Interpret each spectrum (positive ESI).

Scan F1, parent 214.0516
214.0496 34 C7H13NNaO3S+ (precursor)
172.9522 14
154.9418 21
136.9311 17
129.1027 19
116.0709 15 C5H10NO2+
110.0716 14
107.0858 16
105.0701 14
95.0859 42 C7H11+
93.0704 22 C7H9+
91.0548 17 C7H7+
88.0761 31 C4H10NO+
86.0968 55 C5H12N+
84.9601 23
84.0812 69 C5H10N+
84.0448 27 C4H6NO+
83.0859 16 C6H11+
81.0703 36 C6H9+
79.0546 22 C6H7+
72.0813 56 C4H10N+
70.0657 100 C4H8N+
69.0704 28 C5H9+
67.0548 32 C5H7+
57.0706 19 C4H9+
56.9655 27
56.0501 14 C3H6N+
55.0549 36 C4H7+
[M+Na]+ of C7H13NO3S; best candidate, uncertain: N-acetyl-dl-methionine, CSCCC(NC(C)=O)C(=O)O. This ion alone may not settle the call. Estimated probability 0.68. Observed at 1.6 min.

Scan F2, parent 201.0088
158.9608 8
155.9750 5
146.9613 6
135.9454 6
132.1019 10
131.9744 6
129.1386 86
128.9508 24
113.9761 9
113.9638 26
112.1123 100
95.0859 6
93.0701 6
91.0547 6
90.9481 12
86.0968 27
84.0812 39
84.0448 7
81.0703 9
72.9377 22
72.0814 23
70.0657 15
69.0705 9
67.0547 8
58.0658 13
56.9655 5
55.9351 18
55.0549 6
Reads as iron adduct ion (FeC7H10N2Na+). This scan alone may not settle the call. Estimated probability 0.92. Observed at 1.6 min.

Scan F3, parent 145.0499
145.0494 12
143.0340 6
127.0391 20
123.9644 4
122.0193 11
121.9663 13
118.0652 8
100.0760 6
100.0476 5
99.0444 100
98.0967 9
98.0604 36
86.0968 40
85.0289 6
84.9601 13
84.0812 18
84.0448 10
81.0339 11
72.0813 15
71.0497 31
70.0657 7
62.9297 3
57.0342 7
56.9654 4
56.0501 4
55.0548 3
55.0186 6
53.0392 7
Losses from the precursor: H2O to 127.0391, CH2O2 to 99.0444, CH2O2 + H2O to 81.0339, C2H2O3 to 71.0497. By mass alone: 99.0444 C5H7O2+, 85.0289 C4H5O2+, 84.0448 C4H6NO+, 81.0339 C5H5O+, 71.0497 C4H7O+, 57.0342 C3H5O+, 55.0186 C3H3O+, 53.0392 C4H5+. Observed at 1.6 min.

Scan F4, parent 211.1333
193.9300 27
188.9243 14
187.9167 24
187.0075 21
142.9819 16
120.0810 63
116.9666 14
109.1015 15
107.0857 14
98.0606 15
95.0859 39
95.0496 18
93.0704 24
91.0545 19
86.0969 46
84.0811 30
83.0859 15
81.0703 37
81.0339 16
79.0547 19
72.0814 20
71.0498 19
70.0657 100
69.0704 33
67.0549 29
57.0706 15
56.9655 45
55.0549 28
By mass alone: 109.1015 C8H13+, 107.0857 C8H11+, 95.0859 C7H11+, 95.0496 C6H7O+, 93.0704 C7H9+, 91.0545 C7H7+, 86.0969 C5H12N+, 83.0859 C6H11+, 81.0703 C6H9+, 81.0339 C5H5O+, 79.0547 C6H7+, 72.0814 C4H10N+, 71.0498 C4H7O+, 69.0704 C5H9+, 67.0549 C5H7+, 57.0706 C4H9+, 55.0549 C4H7+. Often a marker: 91.0545 (benzyl or tropylium), 86.0969 (leucine or isoleucine immonium); isomers are possible. Observed at 1.6 min.

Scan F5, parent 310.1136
274.0909 24
197.0446 8 C9H9O5+
167.0338 11 C8H7O4+
140.0706 16 C7H10NO2+
136.0756 11 C8H10NO+
130.0863 10 C6H12NO2+
129.1023 34
121.0286 19 C7H5O2+
120.0809 18 C8H10N+
116.0705 9 C5H10NO2+
110.0717 12
102.0551 12 C4H8NO2+
95.0858 16 C7H11+
93.0703 9 C7H9+
86.0968 43 C5H12N+
84.0812 90 C5H10N+
84.0449 48 C4H6NO+
83.0859 9 C6H11+
81.0704 16 C6H9+
74.0607 11 C3H8NO+
72.0813 34 C4H10N+
70.0657 100 C4H8N+
69.0704 16 C5H9+
67.0548 22 C5H7+
60.0451 18 C2H6NO+
57.0705 12 C4H9+
56.0502 16 C3H6N+
55.0550 14 C4H7+
[M+H]+ of C11H19NO9; best candidate, uncertain: N-acetylneuraminate, CC(=O)NC1C(O)CC(O)(C(=O)O)OC1C(O)C(O)CO. Estimated probability 0.67. Observed at 1.6 min.
Ranked candidates for C11H19NO9 [M+H]+: N-acetylneuraminate, CC(=O)NC1C(O)CC(O)(C(=O)O)OC1C(O)C(O)CO, p=0.67 | Aceneuramic acid, CC(=O)NC(C(O)CC(=O)C(=O)O)C(O)C(O)C(O)CO, p=0.09 | not listed, p=0.24

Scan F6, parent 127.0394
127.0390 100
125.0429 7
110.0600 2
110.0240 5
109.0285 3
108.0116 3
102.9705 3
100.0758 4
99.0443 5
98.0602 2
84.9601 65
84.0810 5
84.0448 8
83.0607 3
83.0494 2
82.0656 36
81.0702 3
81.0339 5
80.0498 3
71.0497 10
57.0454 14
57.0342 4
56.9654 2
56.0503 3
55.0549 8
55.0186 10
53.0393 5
Composition C6H7O3+; not identified further. This ion alone may not settle the call. Observed at 1.6 min.

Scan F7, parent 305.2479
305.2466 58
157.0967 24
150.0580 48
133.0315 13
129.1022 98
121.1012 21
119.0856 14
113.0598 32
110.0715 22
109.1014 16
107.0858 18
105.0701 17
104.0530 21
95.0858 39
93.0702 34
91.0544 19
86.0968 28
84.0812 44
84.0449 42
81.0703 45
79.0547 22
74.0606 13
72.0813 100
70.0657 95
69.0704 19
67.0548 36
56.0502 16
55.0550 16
By mass alone: 121.1012 C9H13+, 119.0856 C9H11+, 109.1014 C8H13+, 107.0858 C8H11+, 105.0701 C8H9+, 95.0858 C7H11+, 93.0702 C7H9+, 91.0544 C7H7+, 86.0968 C5H12N+, 84.0812 C5H10N+, 84.0449 C4H6NO+, 81.0703 C6H9+, 79.0547 C6H7+, 74.0606 C3H8NO+, 72.0813 C4H10N+, 70.0657 C4H8N+, 69.0704 C5H9+, 67.0548 C5H7+, 56.0502 C3H6N+, 55.0550 C4H7+. Often a marker: 91.0544 (benzyl or tropylium), 86.0968 (leucine or isoleucine immonium), 84.0812 (lysine or pipecolate immonium); isomers are possible. Observed at 1.6 min.

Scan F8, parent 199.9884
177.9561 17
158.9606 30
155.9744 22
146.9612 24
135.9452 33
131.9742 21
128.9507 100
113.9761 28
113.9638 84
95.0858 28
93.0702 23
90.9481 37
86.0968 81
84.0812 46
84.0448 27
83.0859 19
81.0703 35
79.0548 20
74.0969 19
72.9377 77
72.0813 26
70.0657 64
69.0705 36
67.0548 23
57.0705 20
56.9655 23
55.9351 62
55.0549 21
Reads as iron adduct ion (FeC5H8N2O3+). Estimated probability 0.96. Observed at 1.6 min.

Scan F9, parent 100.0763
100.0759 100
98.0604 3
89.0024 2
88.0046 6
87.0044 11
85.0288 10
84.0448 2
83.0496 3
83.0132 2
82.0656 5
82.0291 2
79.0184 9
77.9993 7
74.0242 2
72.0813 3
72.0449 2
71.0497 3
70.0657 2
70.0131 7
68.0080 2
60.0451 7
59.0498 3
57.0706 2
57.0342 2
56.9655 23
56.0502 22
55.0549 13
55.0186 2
C5H10NO+; most likely C5H9NO as [M+H]+. No structure assigned. Observed at 1.7 min.

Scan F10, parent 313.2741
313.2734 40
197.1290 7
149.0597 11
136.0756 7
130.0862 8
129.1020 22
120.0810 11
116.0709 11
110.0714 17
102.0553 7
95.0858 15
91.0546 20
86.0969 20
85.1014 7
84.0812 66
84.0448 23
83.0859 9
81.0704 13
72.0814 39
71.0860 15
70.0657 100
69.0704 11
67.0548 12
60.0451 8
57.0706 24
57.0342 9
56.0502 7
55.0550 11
By mass alone: 110.0714 C5H8N3+, 102.0553 C4H8NO2+, 95.0858 C7H11+, 91.0546 C7H7+, 86.0969 C5H12N+, 85.1014 C6H13+, 84.0812 C5H10N+, 84.0448 C4H6NO+, 83.0859 C6H11+, 81.0704 C6H9+, 72.0814 C4H10N+, 71.0860 C5H11+, 70.0657 C4H8N+, 69.0704 C5H9+, 67.0548 C5H7+, 60.0451 C2H6NO+, 57.0706 C4H9+, 57.0342 C3H5O+, 56.0502 C3H6N+, 55.0550 C4H7+. Often a marker: 110.0714 (histidine immonium), 91.0546 (benzyl or tropylium), 86.0969 (leucine or isoleucine immonium); isomers are possible. Observed at 1.7 min.

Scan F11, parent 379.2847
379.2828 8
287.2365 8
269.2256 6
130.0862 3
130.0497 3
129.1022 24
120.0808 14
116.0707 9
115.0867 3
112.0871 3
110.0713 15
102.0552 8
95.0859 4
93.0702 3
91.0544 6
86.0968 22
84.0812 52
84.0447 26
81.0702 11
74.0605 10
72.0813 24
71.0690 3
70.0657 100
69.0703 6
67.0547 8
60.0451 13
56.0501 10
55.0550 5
By mass alone: 120.0808 C8H10N+, 116.0707 C5H10NO2+, 110.0713 C5H8N3+, 102.0552 C4H8NO2+, 91.0544 C7H7+, 86.0968 C5H12N+, 84.0812 C5H10N+, 84.0447 C4H6NO+, 81.0702 C6H9+, 74.0605 C3H8NO+, 72.0813 C4H10N+, 70.0657 C4H8N+, 69.0703 C5H9+, 67.0547 C5H7+, 60.0451 C2H6NO+, 56.0501 C3H6N+, 55.0550 C4H7+. Often a marker: 110.0713 (histidine immonium), 86.0968 (leucine or isoleucine immonium), 84.0812 (lysine or pipecolate immonium); isomers are possible. Observed at 1.7 min.

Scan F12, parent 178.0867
178.0859 17 C10H12NO2+ (precursor)
161.0790 10
160.0755 100 C10H10NO+
154.9414 4
149.0121 7
146.0599 13 C9H8NO+
142.0652 2
136.9310 3
135.9452 2
134.0599 3
133.0649 2
132.0808 11 C9H10N+
131.0015 8
128.9508 7
117.0574 4
115.0543 8 C9H7+
105.0702 4
91.0545 3
81.0703 2
56.9655 7
55.9351 4
Likely 5-Hydroxytryptophol, OCCc1c[nH]c2ccc(O)cc12 (C10H11NO2, [M+H]+). Estimated probability 0.82. Observed at 1.7 min.
Ranked candidates for C10H11NO2 [M+H]+: 5-Hydroxytryptophol, OCCc1c[nH]c2ccc(O)cc12, p=0.82 | not listed, p=0.18

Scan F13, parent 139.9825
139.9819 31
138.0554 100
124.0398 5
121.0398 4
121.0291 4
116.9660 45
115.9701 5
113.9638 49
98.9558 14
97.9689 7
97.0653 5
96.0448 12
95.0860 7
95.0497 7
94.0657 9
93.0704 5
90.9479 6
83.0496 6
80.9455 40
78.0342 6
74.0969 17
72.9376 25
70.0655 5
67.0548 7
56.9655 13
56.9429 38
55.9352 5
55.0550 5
Likely inorganic or metal-containing ion. This scan alone may not settle the call. Estimated probability 0.78. Observed at 1.7 min.

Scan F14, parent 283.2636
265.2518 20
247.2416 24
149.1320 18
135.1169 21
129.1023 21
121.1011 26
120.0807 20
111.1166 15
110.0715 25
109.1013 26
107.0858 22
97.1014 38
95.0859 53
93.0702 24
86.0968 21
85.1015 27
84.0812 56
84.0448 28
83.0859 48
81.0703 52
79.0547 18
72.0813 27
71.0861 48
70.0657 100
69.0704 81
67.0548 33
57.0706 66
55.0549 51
By mass alone: 111.1166 C8H15+, 109.1013 C8H13+, 97.1014 C7H13+, 95.0859 C7H11+, 85.1015 C6H13+, 83.0859 C6H11+, 81.0703 C6H9+, 79.0547 C6H7+, 72.0813 C4H10N+, 71.0861 C5H11+, 70.0657 C4H8N+, 69.0704 C5H9+, 67.0548 C5H7+, 57.0706 C4H9+, 55.0549 C4H7+. Often a marker: 70.0657 (proline immonium); isomers are possible. Observed at 1.7 min.

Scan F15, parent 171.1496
171.1489 78 C9H19N2O+ (precursor)
154.9420 17
148.9768 67
143.1178 20 C7H15N2O+
131.9297 18
130.9664 96
129.9959 18
128.9508 66
116.9663 19
111.9852 26
109.1014 21 C8H13+
107.9505 32
93.0577 39 C6H7N+•
92.0498 30 C6H6N+
89.9402 56
89.0713 76 C3H9N2O+
88.9529 33
86.0968 100 C5H12N+
84.9601 24
83.0859 27 C6H11+
81.0702 17 C6H9+
72.0813 23 C4H10N+
72.0449 86 C3H6NO+
70.0656 30 C4H8N+
69.0705 23 C5H9+
67.0548 27 C5H7+
56.9654 30
55.0549 34 C4H7+
Ion formula probably C9H19N2O+. Estimated probability 0.64. Observed at 1.7 min.

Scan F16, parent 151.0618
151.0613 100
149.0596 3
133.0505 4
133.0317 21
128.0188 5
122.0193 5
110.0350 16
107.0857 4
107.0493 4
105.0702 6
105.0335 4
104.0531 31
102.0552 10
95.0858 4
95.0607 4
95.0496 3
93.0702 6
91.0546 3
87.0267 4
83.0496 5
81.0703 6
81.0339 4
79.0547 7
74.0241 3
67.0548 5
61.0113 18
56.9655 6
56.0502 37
Composition C5H12NO2S+; not identified further. What was isolated is the M+1 isotope of that ion. Estimated probability 0.98. Observed at 1.7 min.

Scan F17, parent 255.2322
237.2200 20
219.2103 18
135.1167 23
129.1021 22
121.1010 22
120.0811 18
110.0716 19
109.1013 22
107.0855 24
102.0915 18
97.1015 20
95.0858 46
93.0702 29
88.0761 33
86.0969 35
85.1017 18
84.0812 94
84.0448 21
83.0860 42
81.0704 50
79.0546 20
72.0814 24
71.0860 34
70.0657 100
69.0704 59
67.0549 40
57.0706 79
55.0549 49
Losses from the precursor: 2 H2O to 219.2103. By mass alone: 109.1013 C8H13+, 97.1015 C7H13+, 95.0858 C7H11+, 85.1017 C6H13+, 83.0860 C6H11+, 81.0704 C6H9+, 71.0860 C5H11+, 69.0704 C5H9+, 67.0549 C5H7+, 57.0706 C4H9+, 55.0549 C4H7+. Observed at 1.7 min.

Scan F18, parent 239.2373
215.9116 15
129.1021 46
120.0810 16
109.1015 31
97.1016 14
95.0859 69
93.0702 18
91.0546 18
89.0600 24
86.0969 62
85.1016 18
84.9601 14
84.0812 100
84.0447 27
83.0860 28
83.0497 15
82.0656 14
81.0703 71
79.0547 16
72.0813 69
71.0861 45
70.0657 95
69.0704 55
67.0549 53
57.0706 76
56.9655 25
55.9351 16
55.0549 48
By mass alone: 109.1015 C8H13+, 97.1016 C7H13+, 95.0859 C7H11+, 85.1016 C6H13+, 83.0860 C6H11+, 83.0497 C5H7O+, 81.0703 C6H9+, 71.0861 C5H11+, 69.0704 C5H9+, 67.0549 C5H7+, 57.0706 C4H9+, 55.0549 C4H7+. Observed at 1.7 min.

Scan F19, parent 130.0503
130.0499 14 C5H8NO3+ (precursor)
128.0705 3
90.0554 7
89.9401 2
86.0968 57
85.0481 5
84.0812 13
84.0448 100 C4H6NO+
82.0656 6
69.0704 4
56.0502 4 C3H6N+
Likely Pyroglutamic acid, O=C1CCC(C(=O)O)N1 or a close isomer (C5H7NO3, [M+H]+). Estimated probability 0.78. Observed at 1.7 min.
Ranked candidates for C5H7NO3 [M+H]+: Pyroglutamic acid, O=C1CCC(C(=O)O)N1, p=0.39 | 4-hydroxy-2,3-dihydro-1H-pyrrole-2-carboxylic acid, O=C(O)C1CC(O)=CN1, p=0.03 | not listed, p=0.58

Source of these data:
Species: Mus musculus
Instrument: Q Exactive Plus
Preparation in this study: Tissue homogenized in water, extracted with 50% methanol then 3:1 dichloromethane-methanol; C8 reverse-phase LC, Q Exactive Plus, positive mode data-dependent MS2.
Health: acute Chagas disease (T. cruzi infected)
Time: 10 days of treatment
Material: large intestine tissue
Treatment: vehicle
Intestine segment position: B
Title: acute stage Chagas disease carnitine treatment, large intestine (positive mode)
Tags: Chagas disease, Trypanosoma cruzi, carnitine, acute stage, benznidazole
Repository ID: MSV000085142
